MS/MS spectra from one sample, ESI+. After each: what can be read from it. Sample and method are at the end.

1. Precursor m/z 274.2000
83.0857 17 C6H11+
99.0441 11 C5H7O2+
121.1012 6 C9H13+
137.1326 17 C10H17+
143.1068 13 C8H15O2+
161.1326 20 C12H17+
179.1432 54 C12H19O+ (loss of C2H9NO3)
189.1276 6 C13H17O+ (loss of CH11NO3)
197.1537 11 C12H21O2+ (loss of C2H7NO2)
207.1382 100 C13H19O2+ (loss of CH9NO2)
225.1487 11 C13H21O3+ (loss of CH7NO)
239.1644 17 C14H23O3+ (loss of H2O + NH3)
243.1592 31 C13H23O4+ (loss of CH5N)
257.1748 26 C14H25O4+ (loss of NH3)
Ion formula probably C14H28NO4+. Observed at 8.8 min.

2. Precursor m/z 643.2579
89.0597 5 C4H9O2+
133.0862 1
195.0630 27 C8H12NaO4+
213.0732 10 C8H14NaO5+
281.0996 44 C12H18NaO6+
299.1097 13 C12H20NaO7+
367.1368 29 C16H24NaO8+
385.1471 15 C16H26NaO9+
453.1730 14 C20H30NaO10+
471.1839 8 C20H32NaO11+
539.1239 1
539.2061 9
557.2230 8
643.2571 100 C28H44NaO15+ precursor
Likely CC(O)CC(=O)OC(C)CC(=O)OC(C)CC(=O)OC(C)CC(=O)OC(C)CC(=O)OC(C)CC(=O)OC(C)CC(=O)O (C28H44O15, [M+Na]+). Likely class: Carboxylic acids and derivatives. Observed at 8.8 min.
Structure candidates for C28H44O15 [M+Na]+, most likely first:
CC(O)CC(=O)OC(C)CC(=O)OC(C)CC(=O)OC(C)CC(=O)OC(C)CC(=O)OC(C)CC(=O)OC(C)CC(=O)O, p=0.80
not listed, p=0.20

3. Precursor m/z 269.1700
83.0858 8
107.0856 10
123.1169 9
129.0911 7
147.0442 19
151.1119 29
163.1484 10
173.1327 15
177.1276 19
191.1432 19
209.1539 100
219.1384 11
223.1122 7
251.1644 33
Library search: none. Formula: undetermined. By mass alone: 163.1484 C12H19+, 151.1119 C10H15O+, 123.1169 C9H15+, 107.0856 C8H11+, 83.0858 C6H11+. Observed at 8.8 min.

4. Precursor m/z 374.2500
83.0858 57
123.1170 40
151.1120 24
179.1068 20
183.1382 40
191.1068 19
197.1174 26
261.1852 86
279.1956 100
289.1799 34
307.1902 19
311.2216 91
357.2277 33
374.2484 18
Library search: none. Formula: undetermined. By mass alone: 151.1120 C10H15O+, 123.1170 C9H15+, 83.0858 C6H11+. Observed at 8.9 min.

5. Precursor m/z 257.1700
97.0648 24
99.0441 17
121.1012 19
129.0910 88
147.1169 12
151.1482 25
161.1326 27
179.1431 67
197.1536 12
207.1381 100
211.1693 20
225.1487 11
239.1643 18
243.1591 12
The ion at 129.0910 would be the monomer if this is a proton-bound dimer. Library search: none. Formula: undetermined. By mass alone: 151.1482 C11H19+, 121.1012 C9H13+, 97.0648 C6H9O+. Observed at 8.9 min.

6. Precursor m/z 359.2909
226.2169 100 C14H28NO+
240.2326 7 C15H30NO+
241.2358 12
242.2390 19
Ion formula probably C19H39N2O4+. Another ion of the same compound would help confirm this. Observed at 9.0 min.

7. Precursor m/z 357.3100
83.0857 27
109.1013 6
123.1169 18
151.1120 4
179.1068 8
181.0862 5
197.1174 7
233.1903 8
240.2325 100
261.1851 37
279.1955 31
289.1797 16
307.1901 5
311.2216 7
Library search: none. Formula: undetermined. By mass alone: 123.1169 C9H15+, 109.1013 C8H13+, 83.0857 C6H11+. Observed at 9.0 min.

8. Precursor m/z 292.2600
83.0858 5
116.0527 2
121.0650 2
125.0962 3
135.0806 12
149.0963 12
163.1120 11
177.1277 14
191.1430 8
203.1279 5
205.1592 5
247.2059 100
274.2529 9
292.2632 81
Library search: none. Formula: undetermined. Observed at 9.3 min.

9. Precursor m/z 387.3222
97.0761 2
115.0867 100 C5H11N2O+
116.0707 8 C5H10NO2+
133.0967 3
141.0660 2
157.0977 2
333.2896 3
351.3013 10 C21H39N2O2+ (loss of 2 H2O)
369.3112 13 C21H41N2O3+ (loss of H2O)
Tentatively 3-hydroxyhexadecanoyl ornithine, CCCCCCCCCCCCCC(O)CC(=O)NC(CCCN)C(=O)O or a related isomer (C21H42N2O4, [M+H]+). Likely class: Carboxylic acids and derivatives. Observed at 9.4 min.
Structure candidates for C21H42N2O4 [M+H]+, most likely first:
3-hydroxyhexadecanoyl ornithine, CCCCCCCCCCCCCC(O)CC(=O)NC(CCCN)C(=O)O, p=0.62
not listed, p=0.38

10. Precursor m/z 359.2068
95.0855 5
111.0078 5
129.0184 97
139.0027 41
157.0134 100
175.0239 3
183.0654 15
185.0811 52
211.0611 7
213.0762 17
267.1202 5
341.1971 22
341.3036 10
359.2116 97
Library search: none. Formula: undetermined. Mass differences fit H2O to 341.1971. By mass alone: 157.0134 C6H5O5+, 129.0184 C5H5O4+. Observed at 9.5 min.

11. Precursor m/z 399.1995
81.0700 3 C6H9+
83.0857 2 C6H11+
95.0853 2 C7H11+
101.0595 4 C5H9O2+
109.1012 2 C8H13+
121.1017 2 C9H13+
147.1170 2 C11H15+
271.0787 3 C10H16NaO7+
327.1415 36 C14H24NaO7+ (loss of C4H8O)
343.1369 2 C14H24NaO8+ (loss of C4H8)
367.2826 4
381.2996 6
381.3845 7
399.1995 100 C18H32NaO8+ precursor
Ion formula probably C18H32NaO8+. Observed at 9.5 min.

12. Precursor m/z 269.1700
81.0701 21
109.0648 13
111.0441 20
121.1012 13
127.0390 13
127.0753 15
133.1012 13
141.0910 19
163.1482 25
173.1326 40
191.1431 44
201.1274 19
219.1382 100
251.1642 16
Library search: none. Formula: undetermined. By mass alone: 163.1482 C12H19+, 133.1012 C10H13+, 121.1012 C9H13+, 109.0648 C7H9O+, 81.0701 C6H9+. Observed at 9.5 min.

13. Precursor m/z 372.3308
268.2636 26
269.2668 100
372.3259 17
Ion formula probably C21H43N2O3+. The selected precursor is its M+1 isotope peak. Observed at 9.6 min.

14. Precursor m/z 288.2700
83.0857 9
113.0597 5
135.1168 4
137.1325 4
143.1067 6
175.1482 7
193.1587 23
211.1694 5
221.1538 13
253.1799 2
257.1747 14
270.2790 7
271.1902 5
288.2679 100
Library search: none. Formula: undetermined. By mass alone: 137.1325 C10H17+, 135.1168 C10H15+, 83.0857 C6H11+. Observed at 9.6 min.

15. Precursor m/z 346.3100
85.1013 1 C6H13+
91.0543 1 C7H7+
95.0856 2 C7H11+
113.0962 2 C7H13O+
114.1279 18 C7H16N+
121.1013 1 C9H13+
135.0805 2 C9H11O+
163.1118 1 C11H15O+
233.1902 22 C16H25O+
278.2198 3
296.2300 2
310.2487 2
328.2998 5 C23H38N+ (loss of H2O)
346.3101 100 C23H40NO+ precursor
Composition C23H40NO+; not identified further. A better scan would help confirm this. Observed at 9.6 min.

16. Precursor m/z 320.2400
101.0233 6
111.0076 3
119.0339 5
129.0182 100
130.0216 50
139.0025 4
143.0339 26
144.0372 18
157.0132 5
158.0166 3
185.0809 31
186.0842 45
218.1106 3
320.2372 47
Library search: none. Formula: undetermined. By mass alone: 119.0339 C4H7O4+, 101.0233 C4H5O3+. Observed at 9.7 min.

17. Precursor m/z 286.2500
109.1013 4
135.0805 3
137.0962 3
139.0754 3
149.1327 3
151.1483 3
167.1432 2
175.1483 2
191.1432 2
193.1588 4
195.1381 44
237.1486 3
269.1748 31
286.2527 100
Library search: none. Formula: undetermined. By mass alone: 151.1483 C11H19+, 149.1327 C11H17+, 109.1013 C8H13+. Observed at 9.8 min.

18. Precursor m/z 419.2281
111.0078 3
115.0755 31 C6H11O2+
129.0184 100 C5H5O4+
139.0027 8
157.0134 17 C6H5O5+
185.0811 47 C9H13O4+
217.0346 3
259.1544 2
Tentatively CCCCOC(=O)COC(=O)CC(O)(CC(=O)OCCCC)C(=O)OCCCC or a related isomer (C20H34O9, [M+H]+). Likely class: Carboxylic acids and derivatives. Observed at 9.9 min.

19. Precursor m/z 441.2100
95.0855 3 C7H11+
207.0632 8 C9H12NaO4+
281.1358 26 C13H22NaO5+
297.1308 3 C13H22NaO6+
300.2615 7
309.1317 6 C14H22NaO6+
327.1417 4 C14H24NaO7+
338.3072 2
369.1525 4 C16H26NaO8+ (loss of C4H8O)
370.2826 4
381.1892 25 C18H30NaO7+ (loss of C2H4O2)
409.3295 2
423.3424 6
441.2103 100 C20H34NaO9+ precursor
C20H34NaO9+; most likely C20H34O9 as [M+Na]+. No structure assigned. Observed at 9.9 min.

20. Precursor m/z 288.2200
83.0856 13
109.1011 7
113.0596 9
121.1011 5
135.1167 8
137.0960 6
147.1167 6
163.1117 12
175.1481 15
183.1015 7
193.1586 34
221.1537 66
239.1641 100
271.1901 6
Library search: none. Formula: undetermined. By mass alone: 109.1011 C8H13+, 83.0856 C6H11+. Observed at 9.9 min.

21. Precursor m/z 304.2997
91.0542 53 C7H7+
212.2373 29 C14H30N+ (loss of C7H8)
304.2993 100 C21H38N+ precursor
Benzododecinium, CCCCCCCCCCCC[N+](C)(C)Cc1ccccc1 or a close isomer (C21H38N, [M]+). Likely class: Benzene and substituted derivatives. Observed at 9.9 min.
Structure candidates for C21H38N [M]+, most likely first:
Benzododecinium, CCCCCCCCCCCC[N+](C)(C)Cc1ccccc1, p=0.97
not listed, p=0.03

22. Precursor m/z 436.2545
115.0755 100 C6H11O2+
129.0183 31 C5H5O4+
139.0027 8
157.0134 20 C6H5O5+
185.0810 18 C9H13O4+
213.0759 4
217.0346 6 C8H9O7+
259.1539 3
273.0969 2
341.1964 3
Tentatively CCCCOC(=O)COC(=O)CC(O)(CC(=O)OCCCC)C(=O)OCCCC or a related isomer (C20H34O9, [M+NH4]+). Likely class: Carboxylic acids and derivatives. Observed at 10.0 min.

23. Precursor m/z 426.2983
75.0444 6 C3H7O2+
85.1014 23 C6H13+
89.0599 100 C4H9O2+
133.0861 51 C6H13O3+
177.1124 16
215.2010 10 C13H27O2+
283.1752 12
373.2383 4
383.2560 5 C18H40O6P+ (loss of C2H5N)
391.2491 6
394.3111 6
408.3241 5
408.3637 7
409.3164 20
Ion formula probably C20H45NO6P+. Likely class: Glycerophospholipids. Observed at 10.0 min.

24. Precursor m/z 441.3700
99.0805 22 C6H11O+
115.0867 100 C5H11N2O+
139.0755 18 C8H11O2+
149.1327 14 C11H17+
179.1069 29 C11H15O2+
233.1903 60 C16H25O+
243.1745 23
251.1279 14
261.1851 62
279.1955 29
289.1799 42
307.1902 50
381.1888 21
423.2831 40
C25H49N2O4+; most likely C25H48N2O4 as [M+H]+. No structure assigned. Observed at 10.0 min.

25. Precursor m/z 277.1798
83.0858 20 C6H11+
147.0443 76 C9H7O2+
161.0422 19
165.0549 100 C9H9O3+
175.0579 39
177.0735 16
189.0735 75
189.1640 25 C14H21+ (loss of C3H4O3)
203.0883 65
203.1065 20 C13H15O2+ (loss of C4H10O)
207.1747 65 C14H23O+ (loss of C3H2O2)
217.1050 29
221.1177 54 C13H17O3+ (loss of C4H8)
231.1746 25 C16H23O+ (loss of CH2O2)
C17H25O3+; most likely C17H24O3 as [M+H]+. No structure assigned. Observed at 10.0 min.
Structure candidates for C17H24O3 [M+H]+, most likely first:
3,5-Di-tert-butyl-4-hydroxycinnamic acid, (E)-, CC(C)(C)c1cc(C=CC(=O)O)cc(C(C)(C)C)c1O, p=0.44
not listed, p=0.56

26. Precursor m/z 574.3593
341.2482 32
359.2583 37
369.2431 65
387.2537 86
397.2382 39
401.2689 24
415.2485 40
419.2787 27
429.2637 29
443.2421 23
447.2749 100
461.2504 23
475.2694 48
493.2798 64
Ion formula probably C29H52NO10+. Some main peaks are unassigned, so the spectrum may be mixed. Observed at 10.1 min.

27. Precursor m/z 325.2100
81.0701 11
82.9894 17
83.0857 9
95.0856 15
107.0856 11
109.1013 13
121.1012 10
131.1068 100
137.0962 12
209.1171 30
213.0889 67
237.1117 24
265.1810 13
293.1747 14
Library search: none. Formula: undetermined. By mass alone: 131.1068 C7H15O2+, 121.1012 C9H13+, 109.1013 C8H13+, 107.0856 C8H11+, 95.0856 C7H11+, 83.0857 C6H11+, 81.0701 C6H9+. Observed at 10.1 min.

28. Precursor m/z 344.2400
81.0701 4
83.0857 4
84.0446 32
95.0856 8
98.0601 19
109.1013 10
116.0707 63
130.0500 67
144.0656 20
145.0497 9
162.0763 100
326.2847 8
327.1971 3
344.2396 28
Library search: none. Formula: undetermined. By mass alone: 144.0656 C6H10NO3+, 130.0500 C5H8NO3+, 116.0707 C5H10NO2+, 109.1013 C8H13+, 98.0601 C5H8NO+, 95.0856 C7H11+, 84.0446 C4H6NO+. Observed at 10.2 min.

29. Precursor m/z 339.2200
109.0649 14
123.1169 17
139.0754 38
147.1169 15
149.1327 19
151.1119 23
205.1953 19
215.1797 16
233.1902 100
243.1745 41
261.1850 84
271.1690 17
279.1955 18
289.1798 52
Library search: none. Formula: undetermined. By mass alone: 151.1119 C10H15O+, 149.1327 C11H17+, 147.1169 C11H15+, 123.1169 C9H15+, 109.0649 C7H9O+. Observed at 10.2 min.

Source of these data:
Source given for the study: environmental samples
Instrument: Q Exactive
Preparation in this study: Water samples extracted by solid-phase extraction (PPL), analyzed by LC-MS/MS on a Q Exactive, positive-mode data-dependent acquisition.
Setting: coral reef, Moorea
Extract: solid-phase extraction (PPL)
Material: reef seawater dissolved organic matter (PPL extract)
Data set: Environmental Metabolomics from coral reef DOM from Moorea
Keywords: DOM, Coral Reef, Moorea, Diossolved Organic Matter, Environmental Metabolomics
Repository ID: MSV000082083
